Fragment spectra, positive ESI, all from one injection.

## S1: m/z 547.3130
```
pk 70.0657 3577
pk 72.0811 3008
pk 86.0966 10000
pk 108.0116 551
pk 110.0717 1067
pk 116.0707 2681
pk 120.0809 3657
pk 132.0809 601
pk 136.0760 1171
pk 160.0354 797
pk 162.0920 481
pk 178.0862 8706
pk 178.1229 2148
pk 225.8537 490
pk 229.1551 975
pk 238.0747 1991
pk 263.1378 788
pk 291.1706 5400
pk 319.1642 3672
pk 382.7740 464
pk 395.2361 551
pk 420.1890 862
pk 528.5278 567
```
Likely formula C28H42N4O7 ([M+H]+, ion C28H43N4O7+). This scan alone may not settle the call. Estimated probability 0.84. tR 3.6 min.
Peak assignments: m/z 70.0657 C4H8N+; m/z 72.0811 C4H10N+; m/z 86.0966 C5H12N+; m/z 110.0717 C5H8N3+; m/z 116.0707 C5H10NO2+; m/z 120.0809 C8H10N+; m/z 132.0809 C9H10N+; m/z 136.0760 C8H10NO+; m/z 160.0354 C4H6N3O4+; m/z 162.0920 C10H12NO+; m/z 178.0862 C10H12NO2+; m/z 178.1229 C11H16NO+; m/z 229.1551 C11H21N2O3+; m/z 238.0747 C14H10N2O2+•; m/z 291.1706 C16H23N2O3+; m/z 319.1642 C17H23N2O4+

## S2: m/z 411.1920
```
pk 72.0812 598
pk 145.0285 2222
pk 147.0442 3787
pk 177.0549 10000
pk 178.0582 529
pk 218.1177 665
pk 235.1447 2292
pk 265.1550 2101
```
[M+H]+ of C23H26N2O5, probably COc1cc(C=CC(=O)NCCCCNC(=O)C=Cc2ccc(O)cc2)ccc1O. Estimated probability 0.71. tR 3.6 min.
Candidates for C23H26N2O5 [M+H]+, with the chance of each: COc1cc(C=CC(=O)NCCCCNC(=O)C=Cc2ccc(O)cc2)ccc1O (0.71); Coumaroyl feruloylputrescine, COc1cc(C=CC(=O)N(CCCCN)C(=O)C=Cc2ccc(O)cc2)ccc1O (0.04); other (0.25)
Peak assignments: m/z 72.0812 C4H10N+; m/z 145.0285 C9H5O2+; m/z 147.0442 C9H7O2+ coumaroyl acylium; m/z 177.0549 C10H9O3+ feruloyl acylium; m/z 218.1177 C13H16NO2+ from *CCCCNC(=O)C=Cc1ccc(O)cc1; m/z 235.1447 C13H19N2O2+ from *NCCCCNC(=O)C=Cc1ccc(O)cc1; m/z 265.1550 C14H21N2O3+

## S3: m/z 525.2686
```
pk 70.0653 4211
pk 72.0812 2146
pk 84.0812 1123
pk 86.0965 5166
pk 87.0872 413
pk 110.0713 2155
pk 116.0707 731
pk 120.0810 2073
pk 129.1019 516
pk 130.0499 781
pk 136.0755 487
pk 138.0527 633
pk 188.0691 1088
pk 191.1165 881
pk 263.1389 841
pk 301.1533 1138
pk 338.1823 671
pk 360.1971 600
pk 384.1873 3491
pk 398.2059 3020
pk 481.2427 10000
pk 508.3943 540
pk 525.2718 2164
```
Best ion formula, uncertain: C26H38N4NaO6+. Estimated probability 0.65. tR 3.6 min.
Peak assignments: m/z 70.0653 C4H8N+; m/z 72.0812 C4H10N+; m/z 84.0812 C5H10N+; m/z 86.0965 C5H12N+; m/z 110.0713 C5H8N3+; m/z 116.0707 C5H10NO2+; m/z 120.0810 C8H10N+; m/z 129.1019 C6H13N2O+; m/z 130.0499 C5H8NO3+; m/z 136.0755 C8H10NO+; m/z 138.0527 C5H9NNaO2+; m/z 188.0691 C9H11NNaO2+; m/z 191.1165 C9H16N2NaO+; m/z 263.1389 C14H19N2O3+; m/z 301.1533 C15H22N2NaO3+; m/z 360.1971 C24H26NO2+; m/z 398.2059 C20H29N3NaO4+; m/z 525.2718 C26H38N4NaO6+ (precursor)

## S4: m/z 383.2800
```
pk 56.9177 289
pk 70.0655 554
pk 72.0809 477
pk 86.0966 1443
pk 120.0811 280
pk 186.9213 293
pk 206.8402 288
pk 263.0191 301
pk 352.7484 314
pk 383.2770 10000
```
Small ions: 120.0811 C8H10N+, 86.0966 C5H12N+, 72.0809 C4H10N+, 70.0655 C4H8N+. Tentative formulas, best first: C23H35N4O+ 0.19. tR 3.6 min.

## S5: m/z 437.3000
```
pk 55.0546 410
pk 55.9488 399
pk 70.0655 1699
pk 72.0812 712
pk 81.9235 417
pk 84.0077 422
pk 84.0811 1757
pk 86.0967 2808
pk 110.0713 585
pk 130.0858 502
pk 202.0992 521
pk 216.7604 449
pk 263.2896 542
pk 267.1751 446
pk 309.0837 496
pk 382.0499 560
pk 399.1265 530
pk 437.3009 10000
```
Best ion formula, uncertain: C22H42N2NaO5+. Another ion of the same compound would help confirm this. Estimated probability 0.68. tR 3.6 min.
Peak assignments: m/z 55.0546 C4H7+; m/z 70.0655 C4H8N+; m/z 72.0812 C4H10N+; m/z 84.0077 C3H2NO2+; m/z 84.0811 C5H10N+; m/z 86.0967 C5H12N+; m/z 130.0858 C6H12NO2+; m/z 202.0992 C13H14O2+•; m/z 267.1751 C19H23O+; m/z 437.3009 C22H42N2NaO5+ (precursor)

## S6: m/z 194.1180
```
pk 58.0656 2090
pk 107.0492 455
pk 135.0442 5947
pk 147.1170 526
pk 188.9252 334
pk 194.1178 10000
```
Tentatively (4-carboxyphenyl)methyl-trimethylazanium, C[N+](C)(C)Cc1ccc(C(=O)O)cc1 (C11H16NO2, [M]+). Estimated probability 0.57. tR 3.6 min.
Candidates for C11H16NO2 [M]+, with the chance of each: (4-carboxyphenyl)methyl-trimethylazanium, C[N+](C)(C)Cc1ccc(C(=O)O)cc1 (0.57); (3-carboxyphenyl)methyl-trimethylazanium, C[N+](C)(C)Cc1cccc(C(=O)O)c1 (0.06); other (0.37)
Peak assignments: m/z 58.0656 C3H8N+; m/z 107.0492 C7H7O+ (C4H9NO lost); m/z 135.0442 C8H7O2+ (C3H9N lost); m/z 194.1178 C11H16NO2+ (precursor)

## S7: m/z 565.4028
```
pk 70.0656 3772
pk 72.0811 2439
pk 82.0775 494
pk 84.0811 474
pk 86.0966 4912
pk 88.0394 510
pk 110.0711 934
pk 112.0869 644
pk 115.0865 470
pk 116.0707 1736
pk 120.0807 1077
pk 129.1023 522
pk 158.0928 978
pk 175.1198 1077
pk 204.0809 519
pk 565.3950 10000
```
Small ions: 120.0807 C8H10N+, 116.0707 C5H10NO2+, 115.0865 C5H11N2O+, 112.0869 C5H10N3+, 110.0711 C5H8N3+, 88.0394 C3H6NO2+, 86.0966 C5H12N+, 84.0811 C5H10N+, 72.0811 C4H10N+, 70.0656 C4H8N+. tR 3.7 min.

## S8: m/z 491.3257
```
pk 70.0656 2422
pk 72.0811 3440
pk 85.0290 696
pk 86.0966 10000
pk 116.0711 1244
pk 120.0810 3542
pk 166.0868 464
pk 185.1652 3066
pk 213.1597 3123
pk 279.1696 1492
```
Tentatively CC(C)CC(N)C(=O)NC(CC(C)C)C(=O)NC(C(=O)NC(Cc1ccccc1)C(=O)O)C(C)C or a related isomer (C26H42N4O5, [M+H]+). Estimated probability 0.53. tR 3.7 min.
Peak assignments: m/z 70.0656 C4H8N+; m/z 72.0811 C4H10N+; m/z 85.0290 C4H5O2+; m/z 86.0966 C5H12N+; m/z 116.0711 C5H10NO2+; m/z 120.0810 C8H10N+; m/z 166.0868 C9H12NO2+; m/z 185.1652 C10H21N2O+; m/z 213.1597 C11H21N2O2+; m/z 279.1696 C15H23N2O3+

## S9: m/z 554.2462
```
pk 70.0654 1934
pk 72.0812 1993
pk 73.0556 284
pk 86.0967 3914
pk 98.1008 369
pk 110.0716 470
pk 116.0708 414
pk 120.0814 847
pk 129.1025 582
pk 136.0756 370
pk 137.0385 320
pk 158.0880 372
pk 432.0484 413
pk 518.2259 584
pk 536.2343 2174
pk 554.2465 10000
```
Precursor loses H2O to 536.2343, 2 H2O to 518.2259. Small ions: 129.1025 C6H13N2O+, 120.0814 C8H10N+, 116.0708 C5H10NO2+, 86.0967 C5H12N+, 72.0812 C4H10N+, 70.0654 C4H8N+. Tentative formulas, best first: C30H34F2N3O5+ 0.17. tR 3.7 min.

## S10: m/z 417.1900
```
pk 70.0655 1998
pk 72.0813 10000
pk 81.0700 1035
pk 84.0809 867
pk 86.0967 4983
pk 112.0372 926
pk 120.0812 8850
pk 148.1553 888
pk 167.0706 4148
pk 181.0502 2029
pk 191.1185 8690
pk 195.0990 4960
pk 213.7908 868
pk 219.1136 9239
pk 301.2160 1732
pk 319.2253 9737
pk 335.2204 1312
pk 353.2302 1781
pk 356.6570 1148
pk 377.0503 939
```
Small ions: 148.1553 C5H18N5+, 120.0812 C8H10N+, 86.0967 C5H12N+, 84.0809 C5H10N+, 81.0700 C6H9+, 72.0813 C4H10N+, 70.0655 C4H8N+. tR 3.7 min.

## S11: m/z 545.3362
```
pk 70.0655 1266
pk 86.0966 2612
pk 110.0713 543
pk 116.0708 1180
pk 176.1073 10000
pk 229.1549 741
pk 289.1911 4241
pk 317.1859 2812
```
Likely formula C29H44N4O6 ([M+H]+, ion C29H45N4O6+). Estimated probability 0.77. tR 3.7 min.
Peak assignments: m/z 70.0655 C4H8N+; m/z 86.0966 C5H12N+; m/z 110.0713 C5H8N3+; m/z 116.0708 C5H10NO2+; m/z 176.1073 C11H14NO+; m/z 229.1549 C11H21N2O3+; m/z 289.1911 C17H25N2O2+; m/z 317.1859 C18H25N2O3+

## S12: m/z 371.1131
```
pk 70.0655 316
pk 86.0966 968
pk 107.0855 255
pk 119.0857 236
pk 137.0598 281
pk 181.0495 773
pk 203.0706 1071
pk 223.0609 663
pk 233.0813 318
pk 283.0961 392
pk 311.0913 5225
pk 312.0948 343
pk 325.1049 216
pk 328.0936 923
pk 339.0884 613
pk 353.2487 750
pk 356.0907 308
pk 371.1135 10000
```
Precursor loses CH4O to 339.0884, C2H4O2 to 311.0913. Small ions: 86.0966 C5H12N+, 70.0655 C4H8N+. tR 3.7 min.

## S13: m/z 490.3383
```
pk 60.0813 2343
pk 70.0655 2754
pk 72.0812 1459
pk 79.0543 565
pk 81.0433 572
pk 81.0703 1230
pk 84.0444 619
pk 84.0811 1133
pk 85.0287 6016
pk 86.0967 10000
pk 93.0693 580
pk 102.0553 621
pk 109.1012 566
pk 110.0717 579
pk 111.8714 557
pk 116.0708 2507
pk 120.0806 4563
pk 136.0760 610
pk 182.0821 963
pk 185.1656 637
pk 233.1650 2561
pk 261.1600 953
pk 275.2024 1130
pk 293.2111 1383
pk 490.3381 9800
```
A weak lead: CAR 18:1;O4, C25H47NO8, [M+H]+. This scan alone may not settle the call. Estimated probability 0.82. tR 3.7 min.
Peak assignments: m/z 60.0813 C3H10N+; m/z 70.0655 C4H8N+; m/z 72.0812 C4H10N+; m/z 79.0543 C6H7+; m/z 81.0703 C6H9+; m/z 84.0444 C4H6NO+; m/z 84.0811 C5H10N+; m/z 85.0287 C4H5O2+; m/z 86.0967 C5H12N+; m/z 93.0693 C7H9+; m/z 102.0553 C4H8NO2+; m/z 109.1012 C8H13+; m/z 116.0708 C5H10NO2+; m/z 120.0806 C8H10N+; m/z 136.0760 C8H10NO+; m/z 182.0821 C9H12NO3+; m/z 490.3381 C25H48NO8+ (precursor)

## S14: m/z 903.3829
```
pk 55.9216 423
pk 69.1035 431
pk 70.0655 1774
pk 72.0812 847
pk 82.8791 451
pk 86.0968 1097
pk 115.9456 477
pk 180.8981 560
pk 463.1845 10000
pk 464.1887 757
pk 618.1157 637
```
Tentatively Diferuloyl putrescine, COc1cc(C=CC(=O)NCCCCNC(=O)C=Cc2ccc(O)c(OC)c2)ccc1O or a related isomer (C24H28N2O6, [2M+Na]+). Another ion of the same compound would help confirm this. Estimated probability 0.60. tR 3.7 min.
Peak assignments: m/z 70.0655 C4H8N+; m/z 72.0812 C4H10N+; m/z 86.0968 C5H12N+; m/z 618.1157 C31H21N3NaO10+

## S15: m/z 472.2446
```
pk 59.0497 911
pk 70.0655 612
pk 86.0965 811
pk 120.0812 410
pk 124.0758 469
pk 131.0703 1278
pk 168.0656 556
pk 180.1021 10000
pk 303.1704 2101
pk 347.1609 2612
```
Best ion formula, uncertain: C25H34N3O6+. Another ion of the same compound would help confirm this. Estimated probability 0.84. tR 3.7 min.
Peak assignments: m/z 59.0497 C3H7O+; m/z 70.0655 C4H8N+; m/z 86.0965 C5H12N+; m/z 120.0812 C8H10N+; m/z 124.0758 C7H10NO+; m/z 131.0703 C6H11O3+; m/z 168.0656 C8H10NO3+; m/z 180.1021 C10H14NO2+; m/z 303.1704 C17H23N2O3+; m/z 347.1609 C18H23N2O5+

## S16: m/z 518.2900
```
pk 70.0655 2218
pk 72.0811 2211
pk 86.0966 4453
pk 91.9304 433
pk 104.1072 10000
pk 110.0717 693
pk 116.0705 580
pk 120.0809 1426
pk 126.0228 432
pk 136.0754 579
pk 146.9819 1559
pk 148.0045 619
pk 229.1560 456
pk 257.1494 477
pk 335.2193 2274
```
Small ions: 120.0809 C8H10N+, 116.0705 C5H10NO2+, 104.1072 C5H14NO+, 86.0966 C5H12N+, 72.0811 C4H10N+, 70.0655 C4H8N+. tR 3.7 min.

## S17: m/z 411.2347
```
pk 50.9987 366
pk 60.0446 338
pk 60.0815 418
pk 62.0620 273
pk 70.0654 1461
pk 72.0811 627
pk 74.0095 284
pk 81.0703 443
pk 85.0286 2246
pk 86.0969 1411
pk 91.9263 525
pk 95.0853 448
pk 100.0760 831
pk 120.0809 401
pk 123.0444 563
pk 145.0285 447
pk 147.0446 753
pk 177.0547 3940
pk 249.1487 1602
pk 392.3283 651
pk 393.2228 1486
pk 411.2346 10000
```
Small ions: 123.0444 C7H7O2+, 120.0809 C8H10N+, 100.0760 C5H10NO+, 95.0853 C7H11+, 86.0969 C5H12N+, 85.0286 C4H5O2+, 81.0703 C6H9+, 72.0811 C4H10N+, 70.0654 C4H8N+, 60.0815 C3H10N+, 60.0446 C2H6NO+. tR 3.7 min.

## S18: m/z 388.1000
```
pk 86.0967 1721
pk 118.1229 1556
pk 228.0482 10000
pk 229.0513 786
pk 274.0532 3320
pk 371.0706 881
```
Tentative formulas, best first: C15H22N3O5S2+ 0.64. If C15H22N3O5S2+: fragments: 118.1229 C6H16NO+, 86.0967 C5H12N+. tR 3.8 min.

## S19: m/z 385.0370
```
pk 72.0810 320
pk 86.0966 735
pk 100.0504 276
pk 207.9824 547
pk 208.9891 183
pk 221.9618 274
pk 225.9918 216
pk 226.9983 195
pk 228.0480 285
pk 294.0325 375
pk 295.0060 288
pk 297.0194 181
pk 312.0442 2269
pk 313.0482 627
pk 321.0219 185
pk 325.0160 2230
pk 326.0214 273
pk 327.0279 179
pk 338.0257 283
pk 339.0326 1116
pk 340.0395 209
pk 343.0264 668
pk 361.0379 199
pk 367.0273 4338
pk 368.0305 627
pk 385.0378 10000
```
Precursor loses H2O to 367.0273, C2H2O to 343.0264, CH2O2 to 339.0326, C2H4O2 to 325.0160. Small ions: 100.0504 C3H6N3O+, 86.0966 C5H12N+, 72.0810 C4H10N+. Tentative formulas, best first: C11H17N2O9S2+ 0.16. tR 3.8 min.

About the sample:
Organism or sample type: Mus musculus
Acquired on: Q Exactive
Sample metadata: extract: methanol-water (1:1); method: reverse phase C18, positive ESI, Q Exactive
Dataset: ABX 3D Mouse Plates 1-16
Tags: 3DMouse
